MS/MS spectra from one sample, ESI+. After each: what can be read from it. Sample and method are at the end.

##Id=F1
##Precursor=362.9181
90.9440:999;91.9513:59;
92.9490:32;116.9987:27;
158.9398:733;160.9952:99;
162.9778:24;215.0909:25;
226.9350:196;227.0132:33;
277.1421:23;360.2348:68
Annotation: Reads as inorganic or metal-containing ion. (p = 0.80). RT 619 s.

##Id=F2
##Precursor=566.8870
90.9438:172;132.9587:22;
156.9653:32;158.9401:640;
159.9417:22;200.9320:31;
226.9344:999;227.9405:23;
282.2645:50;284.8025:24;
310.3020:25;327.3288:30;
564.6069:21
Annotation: Reads as inorganic or metal-containing ion. (p = 0.80). RT 612 s.

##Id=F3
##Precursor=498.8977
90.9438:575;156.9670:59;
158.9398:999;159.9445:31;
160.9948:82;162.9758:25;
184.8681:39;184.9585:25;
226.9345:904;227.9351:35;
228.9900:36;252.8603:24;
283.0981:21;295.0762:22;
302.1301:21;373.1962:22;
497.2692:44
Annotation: Reads as inorganic or metal-containing ion. (p = 0.80). RT 622 s.

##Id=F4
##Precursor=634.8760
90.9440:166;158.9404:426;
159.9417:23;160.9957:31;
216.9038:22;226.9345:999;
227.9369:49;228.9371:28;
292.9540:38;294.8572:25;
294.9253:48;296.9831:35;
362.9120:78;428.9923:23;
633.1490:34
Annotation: Reads as inorganic or metal-containing ion. (p = 0.80). RT 625 s.

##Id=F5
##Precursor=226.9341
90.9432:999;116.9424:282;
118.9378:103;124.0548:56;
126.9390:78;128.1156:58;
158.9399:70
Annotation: Reads as inorganic or metal-containing ion. (p = 0.80). RT 614 s.

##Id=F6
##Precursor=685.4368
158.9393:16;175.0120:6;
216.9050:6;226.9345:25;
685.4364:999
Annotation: Ion formula C42H63NaO4P+; adduct and structure open. This ion alone may not settle the call. RT 610 s.

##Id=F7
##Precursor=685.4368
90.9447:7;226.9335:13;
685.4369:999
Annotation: Ion formula C42H63NaO4P+; adduct and structure open. This ion alone may not settle the call. RT 606 s.

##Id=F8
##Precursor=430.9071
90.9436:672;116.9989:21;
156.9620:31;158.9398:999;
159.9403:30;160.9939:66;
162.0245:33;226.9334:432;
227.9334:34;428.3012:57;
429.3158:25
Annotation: Reads as inorganic or metal-containing ion. (p = 0.80). RT 610 s.

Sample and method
Species named by the depositors: Rivulariaceae
Mass spectrometer: maXis
Method: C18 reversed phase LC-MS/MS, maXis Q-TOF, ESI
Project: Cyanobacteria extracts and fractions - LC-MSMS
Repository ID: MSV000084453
